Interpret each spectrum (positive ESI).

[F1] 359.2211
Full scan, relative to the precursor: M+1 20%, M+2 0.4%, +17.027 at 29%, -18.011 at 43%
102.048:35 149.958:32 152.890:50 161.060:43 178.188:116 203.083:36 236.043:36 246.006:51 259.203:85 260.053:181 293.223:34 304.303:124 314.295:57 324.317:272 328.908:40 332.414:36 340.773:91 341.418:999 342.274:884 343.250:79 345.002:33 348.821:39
Tentative composition C22H31O4+. Some main peaks are unassigned, so the spectrum may be mixed. It comes off at 79.0 min. Collision energy 35.

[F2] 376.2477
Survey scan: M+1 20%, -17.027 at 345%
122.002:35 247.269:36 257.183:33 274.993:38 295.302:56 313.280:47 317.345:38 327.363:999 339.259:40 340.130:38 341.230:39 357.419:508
Tentative composition C22H34NO4+. Some main peaks are unassigned, so the spectrum may be mixed. It comes off at 79.0 min. Collision energy 35.

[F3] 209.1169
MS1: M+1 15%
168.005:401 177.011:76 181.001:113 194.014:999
Composition C12H17O3+; not identified further. A better scan would help confirm this. Some main peaks are unassigned, so the spectrum may be mixed. It comes off at 79.0 min. Collision energy 35.

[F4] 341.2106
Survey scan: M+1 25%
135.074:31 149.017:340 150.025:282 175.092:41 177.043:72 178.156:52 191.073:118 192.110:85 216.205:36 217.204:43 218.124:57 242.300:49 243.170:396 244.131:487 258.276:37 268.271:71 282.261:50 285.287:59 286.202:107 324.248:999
Composition C22H29O3+; not identified further. A better scan would help confirm this. Some main peaks are unassigned, so the spectrum may be mixed. It comes off at 79.0 min. Collision energy 35.

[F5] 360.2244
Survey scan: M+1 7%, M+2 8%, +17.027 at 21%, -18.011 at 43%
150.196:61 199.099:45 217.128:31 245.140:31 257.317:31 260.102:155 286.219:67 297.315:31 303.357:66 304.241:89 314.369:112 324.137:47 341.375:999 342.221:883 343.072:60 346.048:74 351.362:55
Tentative composition C22H31O4+. The selected precursor is its M+1 isotope peak. It comes off at 79.0 min. Collision energy 35.

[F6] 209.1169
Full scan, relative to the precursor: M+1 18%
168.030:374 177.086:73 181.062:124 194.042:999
Composition C12H17O3+; not identified further. A better scan would help confirm this. Some main peaks are unassigned, so the spectrum may be mixed. It comes off at 79.0 min. Collision energy 35.

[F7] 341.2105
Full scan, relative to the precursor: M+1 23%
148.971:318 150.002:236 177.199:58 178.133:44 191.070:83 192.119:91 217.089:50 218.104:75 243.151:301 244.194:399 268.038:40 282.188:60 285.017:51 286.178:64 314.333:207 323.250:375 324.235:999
Composition C22H29O3+; not identified further. A better scan would help confirm this. Some main peaks are unassigned, so the spectrum may be mixed. It comes off at 79.1 min. Collision energy 35.

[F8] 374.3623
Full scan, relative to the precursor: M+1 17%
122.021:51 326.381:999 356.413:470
Composition C22H48NO3+; not identified further. A better scan would help confirm this. It comes off at 79.1 min. Collision energy 35.

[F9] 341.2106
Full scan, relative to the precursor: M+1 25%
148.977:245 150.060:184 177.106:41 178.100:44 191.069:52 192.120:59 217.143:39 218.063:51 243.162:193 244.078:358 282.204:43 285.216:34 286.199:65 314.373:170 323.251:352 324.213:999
Composition C22H29O3+; not identified further. A better scan would help confirm this. Some main peaks are unassigned, so the spectrum may be mixed. It comes off at 79.1 min. Collision energy 35.

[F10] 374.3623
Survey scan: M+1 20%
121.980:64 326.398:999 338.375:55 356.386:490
Composition C22H48NO3+; not identified further. A better scan would help confirm this. Some main peaks are unassigned, so the spectrum may be mixed. It comes off at 79.1 min. Collision energy 35.

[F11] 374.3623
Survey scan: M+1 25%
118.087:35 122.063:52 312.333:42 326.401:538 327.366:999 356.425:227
Composition C22H48NO3+; not identified further. A better scan would help confirm this. Some main peaks are unassigned, so the spectrum may be mixed. It comes off at 79.1 min. Collision energy 35.

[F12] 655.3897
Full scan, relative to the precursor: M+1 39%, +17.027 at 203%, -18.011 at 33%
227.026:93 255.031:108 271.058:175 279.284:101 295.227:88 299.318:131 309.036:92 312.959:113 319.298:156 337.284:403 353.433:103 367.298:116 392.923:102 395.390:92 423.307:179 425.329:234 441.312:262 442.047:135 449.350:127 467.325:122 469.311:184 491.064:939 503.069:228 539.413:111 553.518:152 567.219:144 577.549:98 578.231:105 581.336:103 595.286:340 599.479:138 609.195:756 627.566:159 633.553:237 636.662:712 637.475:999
Tentative composition C31H59O14+. This ion alone may not settle the call. Some main peaks are unassigned, so the spectrum may be mixed. It comes off at 79.2 min. Collision energy 35.

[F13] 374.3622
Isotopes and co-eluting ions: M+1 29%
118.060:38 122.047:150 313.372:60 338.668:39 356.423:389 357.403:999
Composition C22H48NO3+; not identified further. A better scan would help confirm this. Some main peaks are unassigned, so the spectrum may be mixed. It comes off at 79.2 min. Collision energy 35.

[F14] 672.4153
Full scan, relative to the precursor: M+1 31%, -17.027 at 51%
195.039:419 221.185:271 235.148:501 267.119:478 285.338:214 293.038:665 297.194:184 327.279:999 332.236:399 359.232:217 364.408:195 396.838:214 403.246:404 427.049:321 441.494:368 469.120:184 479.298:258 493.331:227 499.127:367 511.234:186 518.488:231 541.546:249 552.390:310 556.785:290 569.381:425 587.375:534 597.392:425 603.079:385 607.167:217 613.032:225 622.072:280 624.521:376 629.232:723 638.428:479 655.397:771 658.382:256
Precursor loses H2S to 638.428. It comes off at 79.3 min. Collision energy 35.

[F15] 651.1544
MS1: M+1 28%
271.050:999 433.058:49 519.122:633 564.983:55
Composition C29H31O17+; not identified further. A better scan would help confirm this. Some main peaks are unassigned, so the spectrum may be mixed. It comes off at 79.3 min. Collision energy 35.

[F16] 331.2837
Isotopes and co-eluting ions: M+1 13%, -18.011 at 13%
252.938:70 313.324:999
Tentative composition C19H39O4+. A better scan would help confirm this. Some main peaks are unassigned, so the spectrum may be mixed. It comes off at 79.3 min. Collision energy 35.

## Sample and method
Listed for the study as a whole: Petroselinum crispum, blank sample
MS platform: LTQ-FT (Thermo Fisher Scientific)
Run details: organism: Petroselinum crispum; treatment: greenhouse grown; cultivar: Paramount; tissue: shoot
Study: LC-MS analysis of parsley
